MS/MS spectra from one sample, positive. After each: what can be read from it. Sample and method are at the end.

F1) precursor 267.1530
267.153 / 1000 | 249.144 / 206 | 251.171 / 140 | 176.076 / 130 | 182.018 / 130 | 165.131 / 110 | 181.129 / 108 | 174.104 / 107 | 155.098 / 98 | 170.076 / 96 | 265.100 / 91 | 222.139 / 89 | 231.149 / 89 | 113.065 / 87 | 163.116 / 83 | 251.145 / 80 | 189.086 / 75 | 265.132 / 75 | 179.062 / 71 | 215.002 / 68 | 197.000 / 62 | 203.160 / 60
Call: Mass differences fit H2O to 249.144. Eluted at 3.8 min.

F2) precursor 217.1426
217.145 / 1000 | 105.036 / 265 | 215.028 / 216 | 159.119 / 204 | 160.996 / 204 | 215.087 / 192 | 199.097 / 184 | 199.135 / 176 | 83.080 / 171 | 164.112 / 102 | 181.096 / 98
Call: Best ion formula, uncertain: C11H21O4+. This scan alone may not settle the call. Eluted at 3.9 min.

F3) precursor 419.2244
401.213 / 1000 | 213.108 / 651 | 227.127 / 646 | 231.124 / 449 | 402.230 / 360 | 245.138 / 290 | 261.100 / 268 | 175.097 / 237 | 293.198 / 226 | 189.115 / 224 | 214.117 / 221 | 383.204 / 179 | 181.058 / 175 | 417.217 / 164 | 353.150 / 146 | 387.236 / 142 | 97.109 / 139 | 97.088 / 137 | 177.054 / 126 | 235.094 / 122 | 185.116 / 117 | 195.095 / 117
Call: Best ion formula, uncertain: C20H35O9+. Eluted at 4.1 min.
Peaks:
  175.097 C8H15O4+
  177.054 C10H9O3+
  185.116 C10H17O3+
  227.127 C12H19O4+ (C8H16O5 lost)
  231.124 C11H19O5+ (C9H16O4 lost)
  245.138 C12H21O5+ (C8H14O4 lost)
  261.100 C11H17O7+ (C9H18O2 lost)
  293.198 C14H29O6+ (C6H6O3 lost)
  383.204 C20H31O7+ (2 H2O lost)
  401.213 C20H33O8+ (H2O lost)

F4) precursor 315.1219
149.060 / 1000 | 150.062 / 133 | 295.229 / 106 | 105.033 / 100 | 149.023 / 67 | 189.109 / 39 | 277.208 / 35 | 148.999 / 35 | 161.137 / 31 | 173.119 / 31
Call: Likely Diethylene glycol dibenzoate, O=C(OCCOCCOC(=O)c1ccccc1)c1ccccc1 (C18H18O5, [M+H]+). This scan alone may not settle the call. Confidence 0.86. Eluted at 4.2 min.
Peaks:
  105.033 C7H5O+ benzoyl
  149.023 C8H5O3+ (C10H14O2 lost)
  149.060 C9H9O2+ (*CCOC(=O)c1ccccc1)
Ranked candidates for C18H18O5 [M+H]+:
  Diethylene glycol dibenzoate, O=C(OCCOCCOC(=O)c1ccccc1)c1ccccc1 0.86
  other 0.14

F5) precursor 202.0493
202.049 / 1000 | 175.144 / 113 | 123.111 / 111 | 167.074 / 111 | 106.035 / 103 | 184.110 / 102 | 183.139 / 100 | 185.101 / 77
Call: Best ion formula, uncertain: C9H9NNaO3+. Another ion of the same compound would help confirm this. Eluted at 4.2 min.

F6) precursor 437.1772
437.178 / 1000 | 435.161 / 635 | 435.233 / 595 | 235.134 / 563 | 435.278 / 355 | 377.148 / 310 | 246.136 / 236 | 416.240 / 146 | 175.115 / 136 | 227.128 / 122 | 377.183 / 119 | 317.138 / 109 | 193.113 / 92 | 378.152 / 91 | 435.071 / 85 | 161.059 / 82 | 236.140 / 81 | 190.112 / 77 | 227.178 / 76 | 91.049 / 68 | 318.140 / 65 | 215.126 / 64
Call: Best ion formula, uncertain: C20H30NaO9+. This scan alone may not settle the call. Eluted at 4.3 min.

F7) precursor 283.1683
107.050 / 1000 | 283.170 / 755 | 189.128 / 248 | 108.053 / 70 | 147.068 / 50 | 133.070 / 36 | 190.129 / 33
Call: Best ion formula, uncertain: C19H23O2+. This scan alone may not settle the call. Confidence 0.72. Eluted at 4.3 min.
Peaks:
  107.050 C7H7O+ (C12H16O lost)
  189.128 C13H17O+ (C6H6O lost)
  283.170 C19H23O2+ precursor

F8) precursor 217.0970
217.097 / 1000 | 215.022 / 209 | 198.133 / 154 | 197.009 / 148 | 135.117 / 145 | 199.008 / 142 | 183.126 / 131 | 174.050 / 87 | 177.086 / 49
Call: Best ion formula, uncertain: C12H13N2O2+. This scan alone may not settle the call. Eluted at 4.5 min.

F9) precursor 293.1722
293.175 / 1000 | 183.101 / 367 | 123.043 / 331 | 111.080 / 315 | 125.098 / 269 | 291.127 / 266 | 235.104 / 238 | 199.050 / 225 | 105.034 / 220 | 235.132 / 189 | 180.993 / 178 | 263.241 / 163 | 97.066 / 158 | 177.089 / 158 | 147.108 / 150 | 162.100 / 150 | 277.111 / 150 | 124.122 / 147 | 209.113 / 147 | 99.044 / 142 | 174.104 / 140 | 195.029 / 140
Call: Formula candidates: C17H25O4+, score 0.13. Eluted at 4.5 min.

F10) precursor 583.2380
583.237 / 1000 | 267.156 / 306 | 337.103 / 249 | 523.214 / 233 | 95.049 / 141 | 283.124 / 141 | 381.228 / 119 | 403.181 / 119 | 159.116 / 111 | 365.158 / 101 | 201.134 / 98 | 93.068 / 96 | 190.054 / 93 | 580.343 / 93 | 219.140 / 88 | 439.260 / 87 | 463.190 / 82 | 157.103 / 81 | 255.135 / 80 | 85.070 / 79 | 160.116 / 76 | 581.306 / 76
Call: Mass differences fit C2H4O2 to 523.214, C6H12O6 to 403.181. Formula candidates: C26H39N4O9S+, score 0.13. Eluted at 4.6 min.

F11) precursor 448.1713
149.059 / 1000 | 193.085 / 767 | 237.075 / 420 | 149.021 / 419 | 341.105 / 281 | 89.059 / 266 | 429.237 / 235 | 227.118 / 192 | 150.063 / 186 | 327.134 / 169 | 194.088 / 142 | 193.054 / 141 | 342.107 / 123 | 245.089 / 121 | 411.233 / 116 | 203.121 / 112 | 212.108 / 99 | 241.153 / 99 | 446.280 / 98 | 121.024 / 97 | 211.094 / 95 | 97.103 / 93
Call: By mass alone: 97.103 C7H13+, 89.059 C4H9O2+. Commonly read as 89.059 (polyethylene glycol unit), though other structures fit. Formula candidates: C21H26N3O8+, score 0.11. Eluted at 4.6 min.

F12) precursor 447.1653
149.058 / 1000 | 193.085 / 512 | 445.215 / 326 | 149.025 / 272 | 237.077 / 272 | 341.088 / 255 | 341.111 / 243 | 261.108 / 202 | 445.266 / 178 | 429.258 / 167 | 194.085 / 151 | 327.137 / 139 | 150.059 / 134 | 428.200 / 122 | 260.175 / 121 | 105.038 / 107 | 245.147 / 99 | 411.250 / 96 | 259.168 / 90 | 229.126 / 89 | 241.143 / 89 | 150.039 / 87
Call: Ion C23H27O9+, likely [M+H]+ of C23H26O9; structure open. Class: Benzene and substituted derivatives. This scan alone may not settle the call. Confidence 0.88. Eluted at 4.6 min.
Peaks:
  149.025 C8H5O3+
  149.058 C9H9O2+
  193.085 C11H13O3+
  237.077 C12H13O5+
  241.143 C13H21O4+
  259.168 C17H23O2+ (C6H4O7 lost)
  341.088 C15H17O9+ (C8H10 lost)
Ranked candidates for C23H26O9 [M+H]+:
  O=C(OCCOCCOC(=O)c1ccccc1C(=O)OCCOCCO)c1ccccc1 (in silico) 0.20
  other 0.80

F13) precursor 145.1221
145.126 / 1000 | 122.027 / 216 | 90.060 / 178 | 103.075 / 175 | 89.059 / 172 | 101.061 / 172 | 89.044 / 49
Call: Mass differences fit C3H6 to 103.075, C4H8 to 89.059. By mass alone: 89.059 C4H9O2+. Commonly read as 89.059 (polyethylene glycol unit), though other structures fit. Eluted at 4.6 min.

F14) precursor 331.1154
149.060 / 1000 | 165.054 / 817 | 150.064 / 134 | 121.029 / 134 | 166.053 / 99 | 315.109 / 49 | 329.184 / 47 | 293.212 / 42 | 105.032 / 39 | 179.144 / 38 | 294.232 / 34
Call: Ion C18H19O6+, likely [M+H]+ of C18H18O6; structure open. Class: Benzene and substituted derivatives. Confidence 0.73. Eluted at 4.6 min.
Peaks:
  121.029 C7H5O2+
  149.060 C9H9O2+ (C9H10O4 lost)
  165.054 C9H9O3+ (C9H10O3 lost)
Ranked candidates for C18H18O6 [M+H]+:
  O=C(OCCOCCOC(=O)c1ccc(O)cc1)c1ccccc1 (in silico) 0.16
  O=C(OCCOCCOC(=O)c1ccccc1O)c1ccccc1 (in silico) 0.03
  other 0.81

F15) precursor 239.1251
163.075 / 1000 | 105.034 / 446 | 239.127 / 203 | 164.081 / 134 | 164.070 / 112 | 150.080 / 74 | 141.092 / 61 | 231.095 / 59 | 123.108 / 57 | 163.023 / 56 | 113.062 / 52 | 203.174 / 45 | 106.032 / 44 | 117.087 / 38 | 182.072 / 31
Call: Ion C13H19O4+, likely [M+H]+ of C13H18O4; structure open. Class: Benzene and substituted derivatives. This scan alone may not settle the call. Confidence 0.93. Eluted at 4.6 min.
Peaks:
  105.034 C7H5O+ (C6H14O3 lost)
  141.092 C8H13O2+ (C5H6O2 lost)
  163.075 C10H11O2+ (C3H8O2 lost)
  239.127 C13H19O4+ precursor
Ranked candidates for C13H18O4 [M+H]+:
  1-(2-hydroxypropoxy)propan-2-yl benzoate, CC(O)COCC(C)OC(=O)c1ccccc1 0.17
  1-(1-hydroxypropan-2-yloxy)propan-2-yl benzoate, CC(CO)OCC(C)OC(=O)c1ccccc1 0.08
  2-(2-hydroxypropoxy)propyl benzoate, CC(O)COC(C)COC(=O)c1ccccc1 0.08
  3-(3-hydroxypropoxy)propyl benzoate, O=C(OCCCOCCCO)c1ccccc1 0.05
  2-(1-hydroxypropan-2-yloxy)propyl benzoate, CC(CO)OC(C)COC(=O)c1ccccc1 0.04
  other 0.58

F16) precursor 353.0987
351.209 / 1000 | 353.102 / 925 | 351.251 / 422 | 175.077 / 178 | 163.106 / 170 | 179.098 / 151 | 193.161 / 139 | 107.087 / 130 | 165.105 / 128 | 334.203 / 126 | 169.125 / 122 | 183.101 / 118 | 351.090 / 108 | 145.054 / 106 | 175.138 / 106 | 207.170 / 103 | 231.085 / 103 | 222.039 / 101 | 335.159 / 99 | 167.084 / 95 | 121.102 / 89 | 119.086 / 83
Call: Best ion formula, uncertain: C18H18NaO6+. Another ion of the same compound would help confirm this. Some main peaks are unassigned, so the spectrum may be mixed. Eluted at 4.7 min.

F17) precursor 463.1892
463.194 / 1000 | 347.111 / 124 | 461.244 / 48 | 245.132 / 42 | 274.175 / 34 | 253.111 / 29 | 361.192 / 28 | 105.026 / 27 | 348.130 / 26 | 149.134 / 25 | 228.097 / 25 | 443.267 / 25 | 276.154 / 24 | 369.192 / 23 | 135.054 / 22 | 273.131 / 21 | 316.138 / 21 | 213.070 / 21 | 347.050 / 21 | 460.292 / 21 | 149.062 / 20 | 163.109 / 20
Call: By mass alone: 149.134 C11H17+. Eluted at 4.7 min.

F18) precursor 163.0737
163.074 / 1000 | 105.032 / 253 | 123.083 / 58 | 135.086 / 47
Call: Ion C10H11O2+, likely [M+H]+ of C10H10O2; structure open. This scan alone may not settle the call. Confidence 0.78. Eluted at 4.8 min.
Peaks:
  105.032 C7H5O+ (C3H6O lost)
  163.074 C10H11O2+ precursor
Ranked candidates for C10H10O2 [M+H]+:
  Benzoylacetone, CC(=O)CC(=O)c1ccccc1 0.30
  Allyl benzoate, C=CCOC(=O)c1ccccc1 0.08
  3-methyl-2,4-benzodioxepine, CC1OC=c2ccccc2=CO1 0.08
  other 0.54

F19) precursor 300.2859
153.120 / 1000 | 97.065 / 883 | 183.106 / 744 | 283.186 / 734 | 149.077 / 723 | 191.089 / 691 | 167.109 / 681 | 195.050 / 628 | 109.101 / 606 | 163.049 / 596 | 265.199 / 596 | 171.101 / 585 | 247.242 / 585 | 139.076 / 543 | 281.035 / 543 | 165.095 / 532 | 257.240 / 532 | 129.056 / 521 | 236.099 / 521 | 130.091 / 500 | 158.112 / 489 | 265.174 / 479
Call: Best ion formula, uncertain: C18H38NO2+. This scan alone may not settle the call. Eluted at 4.8 min.

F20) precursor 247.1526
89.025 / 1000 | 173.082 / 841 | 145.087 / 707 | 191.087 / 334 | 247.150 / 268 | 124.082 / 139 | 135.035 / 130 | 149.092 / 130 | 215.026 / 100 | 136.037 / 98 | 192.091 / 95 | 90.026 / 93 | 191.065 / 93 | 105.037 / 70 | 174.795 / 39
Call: Ion C12H23O5+, likely [M+H]+ of C12H22O5; structure open. This scan alone may not settle the call. Confidence 0.92. Eluted at 4.8 min.
Peaks:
  89.025 C3H5O3+ (C9H18O2 lost)
  145.087 C7H13O3+ (C5H10O2 lost)
  173.082 C8H13O4+ (C4H10O lost)
Ranked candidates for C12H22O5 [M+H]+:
  dibutyl (s)-malate, CCCCOC(=O)CC(O)C(=O)OCCCC 0.17
  butyl 2-(2-butoxy-2-oxoethoxy)acetate, CCCCOC(=O)COCC(=O)OCCCC 0.05
  other 0.78

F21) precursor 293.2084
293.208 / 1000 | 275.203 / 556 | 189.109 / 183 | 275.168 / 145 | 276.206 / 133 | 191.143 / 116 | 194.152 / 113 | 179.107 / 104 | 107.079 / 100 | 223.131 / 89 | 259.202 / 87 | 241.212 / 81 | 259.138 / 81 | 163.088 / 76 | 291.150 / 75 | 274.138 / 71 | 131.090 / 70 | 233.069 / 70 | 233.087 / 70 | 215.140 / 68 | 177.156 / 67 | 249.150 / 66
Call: Composition C18H29O3+; not identified further. This scan alone may not settle the call. Eluted at 4.9 min.

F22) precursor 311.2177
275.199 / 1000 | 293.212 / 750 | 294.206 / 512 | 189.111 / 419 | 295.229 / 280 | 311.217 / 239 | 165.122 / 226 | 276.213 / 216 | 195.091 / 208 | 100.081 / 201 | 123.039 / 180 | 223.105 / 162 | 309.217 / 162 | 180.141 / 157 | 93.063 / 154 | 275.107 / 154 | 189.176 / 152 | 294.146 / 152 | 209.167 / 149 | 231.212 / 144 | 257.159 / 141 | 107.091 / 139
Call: Best ion formula, uncertain: C18H31O4+. This scan alone may not settle the call. Some main peaks are unassigned, so the spectrum may be mixed. Eluted at 4.9 min.

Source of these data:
Source given for the study: environmental samples
Mass spectrometer: maXis
Setting: temperate forest facility
Treatment: cadaver decomposition
Material: soil swab near human cadaver
Method: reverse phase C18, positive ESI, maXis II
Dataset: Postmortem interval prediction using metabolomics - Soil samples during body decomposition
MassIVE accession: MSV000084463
